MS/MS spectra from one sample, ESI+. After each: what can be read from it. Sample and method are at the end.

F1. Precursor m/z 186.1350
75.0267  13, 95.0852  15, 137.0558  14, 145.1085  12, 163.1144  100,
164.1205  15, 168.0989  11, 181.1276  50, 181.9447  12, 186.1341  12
Unassigned. Eluted at 2.0 min.

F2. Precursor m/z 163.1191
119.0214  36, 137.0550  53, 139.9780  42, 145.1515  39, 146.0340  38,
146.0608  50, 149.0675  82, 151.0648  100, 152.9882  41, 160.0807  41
Unknown. Eluted at 2.2 min.

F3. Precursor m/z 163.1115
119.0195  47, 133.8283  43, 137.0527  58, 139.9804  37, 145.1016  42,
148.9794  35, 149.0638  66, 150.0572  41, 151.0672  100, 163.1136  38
Neutral losses: H2O to 145.1016. Small ions: 145.1016 C11H13+. Eluted at 2.2 min.

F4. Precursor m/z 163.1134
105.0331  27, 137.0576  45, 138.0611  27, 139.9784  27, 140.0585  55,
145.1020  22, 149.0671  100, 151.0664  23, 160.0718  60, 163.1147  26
Neutral losses: H2O to 145.1020. Small ions: 145.1020 C11H13+. Eluted at 2.3 min.

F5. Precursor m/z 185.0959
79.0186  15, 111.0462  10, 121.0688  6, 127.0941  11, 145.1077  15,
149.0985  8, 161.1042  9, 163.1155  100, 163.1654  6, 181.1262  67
Small ions: 79.0186 C5H3O+. Eluted at 2.4 min.

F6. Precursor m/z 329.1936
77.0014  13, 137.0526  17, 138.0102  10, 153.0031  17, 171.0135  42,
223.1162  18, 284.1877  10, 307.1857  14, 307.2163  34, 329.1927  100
No annotation. Eluted at 3.0 min.

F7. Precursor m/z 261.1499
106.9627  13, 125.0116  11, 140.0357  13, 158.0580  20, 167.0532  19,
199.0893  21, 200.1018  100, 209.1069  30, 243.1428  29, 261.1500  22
Unknown. Eluted at 3.1 min.

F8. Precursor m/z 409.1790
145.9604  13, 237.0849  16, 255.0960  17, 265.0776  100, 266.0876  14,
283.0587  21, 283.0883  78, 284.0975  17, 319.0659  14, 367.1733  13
Best ion formula, uncertain: C21H22FN6O2+. Eluted at 3.1 min.

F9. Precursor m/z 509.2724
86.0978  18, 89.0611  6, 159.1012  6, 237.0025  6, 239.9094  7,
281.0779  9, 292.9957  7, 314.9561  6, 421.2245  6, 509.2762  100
Small ions: 86.0978 C5H12N+. Commonly read as 86.0978 (leucine or isoleucine immonium), though other structures fit. Eluted at 3.4 min.

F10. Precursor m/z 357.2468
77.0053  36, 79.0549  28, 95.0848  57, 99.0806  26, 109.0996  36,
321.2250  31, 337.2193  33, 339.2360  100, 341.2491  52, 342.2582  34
Neutral losses: H2O to 339.2360, 2 H2O to 321.2250. Small ions: 79.0549 C6H7+. Ranked ion formulas (unconfirmed): C20H37O3S+, score 0.36. Eluted at 3.7 min.

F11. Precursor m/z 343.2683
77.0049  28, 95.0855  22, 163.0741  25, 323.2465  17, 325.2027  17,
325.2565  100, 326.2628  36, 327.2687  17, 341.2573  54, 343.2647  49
Neutral losses: H2O to 325.2565. Small ions: 95.0855 C7H11+. Eluted at 3.8 min.

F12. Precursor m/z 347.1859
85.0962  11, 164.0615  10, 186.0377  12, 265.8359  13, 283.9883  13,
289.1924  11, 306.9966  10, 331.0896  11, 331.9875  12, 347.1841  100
Best ion formula, uncertain: C20H27O5+. Eluted at 4.0 min.

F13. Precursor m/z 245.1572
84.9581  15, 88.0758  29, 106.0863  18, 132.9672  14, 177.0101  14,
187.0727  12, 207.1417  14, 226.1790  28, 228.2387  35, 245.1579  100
Small ions: 106.0863 C4H12NO2+, 88.0758 C4H10NO+. Eluted at 4.0 min.

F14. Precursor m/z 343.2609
81.0710  13 "C6H9+", 95.0153  31, 121.1024  13 "C9H13+", 163.0760  16 "C10H11O2+", 325.2186  21,
325.2545  100 "C23H33O+ (loss of H2O)", 339.0168  14, 341.1887  16, 341.2542  33, 343.2659  74 "C23H35O2+ (precursor)"
Best ion formula, uncertain: C23H35O2+. A better scan would help confirm this. Estimated probability 0.68. Eluted at 4.1 min.

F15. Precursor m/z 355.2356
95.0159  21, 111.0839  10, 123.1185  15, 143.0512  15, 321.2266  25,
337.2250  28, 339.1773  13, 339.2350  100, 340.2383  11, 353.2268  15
Neutral losses: H2O to 337.2250. Eluted at 4.2 min.

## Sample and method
MS platform: impact
Study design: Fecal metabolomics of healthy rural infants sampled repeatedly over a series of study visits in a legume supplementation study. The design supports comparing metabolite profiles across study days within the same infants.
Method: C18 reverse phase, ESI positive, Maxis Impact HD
Run type: blank
Data set: Malawi Legume Study
Keywords: Stool, metabolomics
